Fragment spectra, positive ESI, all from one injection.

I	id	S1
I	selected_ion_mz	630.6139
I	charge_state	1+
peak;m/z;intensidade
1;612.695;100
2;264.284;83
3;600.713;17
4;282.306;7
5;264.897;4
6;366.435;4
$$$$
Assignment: Composition C42H80NO2+; not identified further. A better scan would help confirm this. Some main peaks are unassigned, so the spectrum may be mixed. Eluted at 63.8 min.

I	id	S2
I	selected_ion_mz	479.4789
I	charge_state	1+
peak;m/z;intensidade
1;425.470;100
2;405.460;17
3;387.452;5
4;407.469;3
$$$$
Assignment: Best ion formula, uncertain: C32H63O2+. A better scan would help confirm this. Eluted at 63.9 min.
Annotated peaks: 425.470 = C29H61O+ (loss of C3H2O)

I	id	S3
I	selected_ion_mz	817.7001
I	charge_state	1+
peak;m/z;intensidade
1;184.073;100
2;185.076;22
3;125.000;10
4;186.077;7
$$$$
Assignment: Tentatively the lipid SM 42:1;O2 (C47H95N2O6P, [M+H]+). The selected precursor is its M+2 isotope peak. Eluted at 63.9 min.

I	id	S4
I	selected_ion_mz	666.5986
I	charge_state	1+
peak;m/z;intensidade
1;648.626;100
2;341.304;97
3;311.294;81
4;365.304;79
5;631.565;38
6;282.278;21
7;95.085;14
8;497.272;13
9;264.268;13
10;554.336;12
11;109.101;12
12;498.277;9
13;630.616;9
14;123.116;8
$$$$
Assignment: Composition C41H80NO5+; not identified further. Eluted at 64.0 min.
Annotated peaks: 631.565 = C41H75O4+ (loss of H2O + NH3) | 365.304 = C23H41O3+ | 341.304 = C21H41O3+ | 311.294 = C20H39O2+ | 282.278 = C18H36NO+ | 264.268 = C18H34N+ | 123.116 = C9H15+ | 109.101 = C8H13+ | 95.085 = C7H11+

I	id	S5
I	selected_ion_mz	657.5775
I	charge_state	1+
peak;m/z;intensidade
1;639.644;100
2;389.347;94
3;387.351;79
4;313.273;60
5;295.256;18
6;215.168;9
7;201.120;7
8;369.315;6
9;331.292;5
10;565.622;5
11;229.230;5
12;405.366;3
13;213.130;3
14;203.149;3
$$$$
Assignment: Best ion formula, uncertain: C43H77O4+. Some main peaks are unassigned, so the spectrum may be mixed. Eluted at 64.1 min.

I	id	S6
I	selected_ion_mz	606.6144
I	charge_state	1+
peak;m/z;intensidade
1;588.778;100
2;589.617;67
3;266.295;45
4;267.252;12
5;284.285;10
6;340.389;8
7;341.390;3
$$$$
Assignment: Composition C40H80NO2+; not identified further. A better scan would help confirm this. Some main peaks are unassigned, so the spectrum may be mixed. Eluted at 64.2 min.

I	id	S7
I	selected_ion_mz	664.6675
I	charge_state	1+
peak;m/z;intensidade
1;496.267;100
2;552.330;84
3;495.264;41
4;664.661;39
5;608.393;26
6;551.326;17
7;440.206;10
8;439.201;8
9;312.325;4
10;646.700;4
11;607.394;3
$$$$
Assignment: Reads as inorganic or metal-containing ion. A better scan would help confirm this. Eluted at 64.2 min.

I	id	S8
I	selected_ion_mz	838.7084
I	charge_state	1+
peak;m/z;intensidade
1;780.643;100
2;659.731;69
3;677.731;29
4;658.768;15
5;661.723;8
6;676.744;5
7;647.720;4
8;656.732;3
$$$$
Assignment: Tentatively the lipid HexCer 44:2;O2 (C50H95NO8, [M+H]+). A better scan would help confirm this. Eluted at 64.7 min.
Annotated peaks: 780.643 = C47H88O8+• | 661.723 = C46H93O+ (loss of C4H3NO7)

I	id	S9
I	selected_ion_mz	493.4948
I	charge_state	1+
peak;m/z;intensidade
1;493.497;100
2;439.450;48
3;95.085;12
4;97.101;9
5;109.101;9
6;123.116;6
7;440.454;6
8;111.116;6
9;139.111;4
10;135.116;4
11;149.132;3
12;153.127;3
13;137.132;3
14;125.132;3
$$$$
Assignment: Best ion formula, uncertain: C33H65O2+. A better scan would help confirm this. Eluted at 65.0 min.
Annotated peaks: 493.497 = precursor | 439.450 = C29H59O2+ (loss of C4H6) | 153.127 = C10H17O+ | 149.132 = C11H17+ | 139.111 = C9H15O+ | 137.132 = C10H17+ | 135.116 = C10H15+ | 125.132 = C9H17+ | 123.116 = C9H15+ | 111.116 = C8H15+ | 109.101 = C8H13+ | 97.101 = C7H13+ | 95.085 = C7H11+

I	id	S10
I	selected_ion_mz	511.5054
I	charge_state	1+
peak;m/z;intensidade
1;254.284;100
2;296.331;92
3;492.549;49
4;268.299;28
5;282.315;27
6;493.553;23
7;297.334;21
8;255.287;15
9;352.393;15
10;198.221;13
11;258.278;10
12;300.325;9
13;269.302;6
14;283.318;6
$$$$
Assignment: Composition C33H67O3+; not identified further. A better scan would help confirm this. Eluted at 65.0 min.

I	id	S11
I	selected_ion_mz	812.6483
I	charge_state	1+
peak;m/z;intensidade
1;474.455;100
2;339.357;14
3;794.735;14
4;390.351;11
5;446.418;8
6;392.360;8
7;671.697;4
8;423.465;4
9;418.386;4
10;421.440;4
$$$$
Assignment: Composition C47H91NO7P+; not identified further. Likely class: Glycerophospholipids. A better scan would help confirm this. Eluted at 65.1 min.
Annotated peaks: 446.418 = C26H56NO4+

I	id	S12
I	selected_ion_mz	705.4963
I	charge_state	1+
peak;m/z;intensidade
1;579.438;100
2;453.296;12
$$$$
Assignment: Best ion formula, uncertain: C45H70O4P+. A better scan would help confirm this. Eluted at 65.1 min.

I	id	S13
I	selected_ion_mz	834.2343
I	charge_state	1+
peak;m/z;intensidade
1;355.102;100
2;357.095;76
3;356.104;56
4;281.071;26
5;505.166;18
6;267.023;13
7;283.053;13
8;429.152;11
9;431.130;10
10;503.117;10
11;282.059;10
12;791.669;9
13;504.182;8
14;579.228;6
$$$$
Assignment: Reads as siloxane background ion. A better scan would help confirm this. Eluted at 65.2 min.

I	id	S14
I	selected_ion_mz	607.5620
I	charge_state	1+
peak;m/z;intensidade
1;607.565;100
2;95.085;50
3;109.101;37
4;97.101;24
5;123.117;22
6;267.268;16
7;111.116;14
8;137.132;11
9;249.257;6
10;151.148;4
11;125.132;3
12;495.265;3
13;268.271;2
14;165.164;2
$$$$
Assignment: Composition C39H75O4+; not identified further. Likely class: Glycerolipids. Eluted at 65.2 min.
Annotated peaks: 607.565 = precursor | 267.268 = C18H35O+ | 249.257 = C18H33+ | 165.164 = C12H21+ | 151.148 = C11H19+ | 137.132 = C10H17+ | 125.132 = C9H17+ | 123.117 = C9H15+ | 111.116 = C8H15+ | 109.101 = C8H13+ | 97.101 = C7H13+ | 95.085 = C7H11+

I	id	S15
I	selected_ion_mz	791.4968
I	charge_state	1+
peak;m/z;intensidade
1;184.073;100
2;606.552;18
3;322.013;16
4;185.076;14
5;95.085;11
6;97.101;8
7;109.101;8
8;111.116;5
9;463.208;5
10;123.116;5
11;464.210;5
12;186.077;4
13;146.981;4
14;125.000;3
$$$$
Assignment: Low-mass fragments fit 111.116 C8H15+, 109.101 C8H13+, 97.101 C7H13+, 95.085 C7H11+. Formula: undetermined. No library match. Eluted at 65.4 min.

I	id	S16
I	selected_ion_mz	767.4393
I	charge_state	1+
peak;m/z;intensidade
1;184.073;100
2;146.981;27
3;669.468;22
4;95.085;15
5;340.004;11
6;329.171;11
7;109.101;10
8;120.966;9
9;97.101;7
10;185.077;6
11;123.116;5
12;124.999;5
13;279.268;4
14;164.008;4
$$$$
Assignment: Low-mass fragments fit 109.101 C8H13+, 97.101 C7H13+, 95.085 C7H11+. Formula: undetermined. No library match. Eluted at 65.4 min.

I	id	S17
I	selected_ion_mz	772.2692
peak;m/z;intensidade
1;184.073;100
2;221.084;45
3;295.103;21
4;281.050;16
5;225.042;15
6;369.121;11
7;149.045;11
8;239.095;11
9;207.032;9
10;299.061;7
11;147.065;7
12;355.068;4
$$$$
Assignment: Reads as siloxane background ion. A better scan would help confirm this. Eluted at 65.5 min.

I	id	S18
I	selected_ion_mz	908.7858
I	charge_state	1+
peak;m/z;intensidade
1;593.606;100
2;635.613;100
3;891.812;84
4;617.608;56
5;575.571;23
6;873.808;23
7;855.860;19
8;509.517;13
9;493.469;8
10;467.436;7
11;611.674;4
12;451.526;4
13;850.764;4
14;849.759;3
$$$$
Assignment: Best ion formula, uncertain: C55H106NO8+. A better scan would help confirm this. Eluted at 65.5 min.

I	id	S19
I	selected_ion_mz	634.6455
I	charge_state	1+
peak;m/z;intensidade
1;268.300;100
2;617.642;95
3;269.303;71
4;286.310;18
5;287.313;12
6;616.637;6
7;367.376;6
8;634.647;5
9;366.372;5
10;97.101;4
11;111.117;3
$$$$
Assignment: C42H84NO2+; most likely C42H83NO2 as [M+H]+. No structure assigned. Eluted at 65.6 min.

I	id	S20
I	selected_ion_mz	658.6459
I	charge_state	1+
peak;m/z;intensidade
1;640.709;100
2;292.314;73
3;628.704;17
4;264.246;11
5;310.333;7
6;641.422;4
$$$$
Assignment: Composition C44H84NO2+; not identified further. A better scan would help confirm this. Eluted at 65.6 min.

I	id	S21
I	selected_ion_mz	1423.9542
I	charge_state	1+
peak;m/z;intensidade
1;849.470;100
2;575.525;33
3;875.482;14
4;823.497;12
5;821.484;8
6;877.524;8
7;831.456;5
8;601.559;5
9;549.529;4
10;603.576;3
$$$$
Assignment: Best ion formula, uncertain: C77H142NaO17P2+. A better scan would help confirm this. Some main peaks are unassigned, so the spectrum may be mixed. Eluted at 65.9 min.

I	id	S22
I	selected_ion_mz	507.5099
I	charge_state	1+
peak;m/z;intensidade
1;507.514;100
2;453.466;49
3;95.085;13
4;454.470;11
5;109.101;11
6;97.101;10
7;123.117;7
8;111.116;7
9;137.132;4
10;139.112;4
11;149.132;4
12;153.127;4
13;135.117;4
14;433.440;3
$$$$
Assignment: Best ion formula, uncertain: C34H67O2+. Eluted at 65.9 min.
Annotated peaks: 507.514 = precursor | 453.466 = C30H61O2+ (loss of C4H6) | 433.440 = C30H57O+ (loss of C4H10O) | 153.127 = C10H17O+ | 149.132 = C11H17+ | 139.112 = C9H15O+ | 137.132 = C10H17+ | 135.117 = C10H15+ | 123.117 = C9H15+ | 111.116 = C8H15+ | 109.101 = C8H13+ | 97.101 = C7H13+ | 95.085 = C7H11+

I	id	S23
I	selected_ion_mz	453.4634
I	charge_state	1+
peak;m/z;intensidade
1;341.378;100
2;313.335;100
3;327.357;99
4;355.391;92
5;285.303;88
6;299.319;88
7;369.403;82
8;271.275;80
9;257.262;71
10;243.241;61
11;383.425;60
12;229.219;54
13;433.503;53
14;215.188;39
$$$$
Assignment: Best ion formula, uncertain: C30H61O2+. Some main peaks are unassigned, so the spectrum may be mixed. Eluted at 65.9 min.

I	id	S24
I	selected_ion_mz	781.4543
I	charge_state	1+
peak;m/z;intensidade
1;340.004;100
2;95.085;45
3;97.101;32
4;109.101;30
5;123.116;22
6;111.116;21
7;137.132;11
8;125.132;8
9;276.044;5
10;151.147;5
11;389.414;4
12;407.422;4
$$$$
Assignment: Low-mass fragments fit 137.132 C10H17+, 125.132 C9H17+, 123.116 C9H15+, 111.116 C8H15+, 109.101 C8H13+, 97.101 C7H13+, 95.085 C7H11+. Formula: undetermined. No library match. Eluted at 66.0 min.

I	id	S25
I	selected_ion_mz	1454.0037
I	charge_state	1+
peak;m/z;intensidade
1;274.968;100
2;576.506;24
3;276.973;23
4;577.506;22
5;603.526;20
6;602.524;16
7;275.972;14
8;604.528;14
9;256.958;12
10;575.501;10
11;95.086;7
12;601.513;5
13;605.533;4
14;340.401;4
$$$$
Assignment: Best ion formula, uncertain: C81H147O17P2+. Another ion of the same compound would help confirm this. Eluted at 66.1 min.

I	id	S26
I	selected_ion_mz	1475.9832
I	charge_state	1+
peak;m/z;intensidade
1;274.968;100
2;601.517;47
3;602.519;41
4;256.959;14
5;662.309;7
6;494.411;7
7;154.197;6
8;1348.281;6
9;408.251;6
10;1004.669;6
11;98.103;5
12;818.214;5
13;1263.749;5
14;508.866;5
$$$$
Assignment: Best ion formula, uncertain: C81H146NaO17P2+. Likely class: Glycerophospholipids. A better scan would help confirm this. Eluted at 66.2 min.
Annotated peaks: 274.968 = C3H10NaO9P2+ | 256.959 = C3H8NaO8P2+

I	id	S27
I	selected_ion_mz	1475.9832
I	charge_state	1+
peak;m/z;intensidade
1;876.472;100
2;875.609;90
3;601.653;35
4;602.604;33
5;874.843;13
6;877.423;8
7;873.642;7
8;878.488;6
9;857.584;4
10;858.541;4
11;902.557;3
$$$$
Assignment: Best ion formula, uncertain: C81H146NaO17P2+. A better scan would help confirm this. Some main peaks are unassigned, so the spectrum may be mixed. Eluted at 66.2 min.

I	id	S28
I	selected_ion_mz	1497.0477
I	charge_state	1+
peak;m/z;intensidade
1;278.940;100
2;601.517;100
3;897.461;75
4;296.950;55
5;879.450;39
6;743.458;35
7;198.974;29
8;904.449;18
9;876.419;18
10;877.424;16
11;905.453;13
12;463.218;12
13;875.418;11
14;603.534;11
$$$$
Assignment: Best ion formula, uncertain: C83H152NO17P2+. A better scan would help confirm this. Some main peaks are unassigned, so the spectrum may be mixed. Eluted at 66.6 min.

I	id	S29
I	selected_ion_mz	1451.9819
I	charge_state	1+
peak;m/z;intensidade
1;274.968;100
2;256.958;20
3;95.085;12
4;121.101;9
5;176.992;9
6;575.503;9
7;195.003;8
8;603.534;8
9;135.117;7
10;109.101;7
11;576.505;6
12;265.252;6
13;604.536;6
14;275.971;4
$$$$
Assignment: C79H146NaO17P2+; most likely C79H146O17P2 as [M+Na]+. No structure assigned. Likely class: Glycerophospholipids. Eluted at 66.7 min.
Annotated peaks: 274.968 = C3H10NaO9P2+ | 265.252 = C18H33O+ | 256.958 = C3H8NaO8P2+ | 195.003 = C3H9NaO6P+ | 176.992 = C3H7NaO5P+ | 135.117 = C10H15+ | 121.101 = C9H13+ | 109.101 = C8H13+ | 95.085 = C7H11+

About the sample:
Organism: Homo sapiens
Instrument: LTQ Orbitrap Velos
Run details: time: 3 hours; material: Calu-3 2B4 cells; method: lipidomics, positive mode; treatment: MERS-CoV delta35 mutant infection
Data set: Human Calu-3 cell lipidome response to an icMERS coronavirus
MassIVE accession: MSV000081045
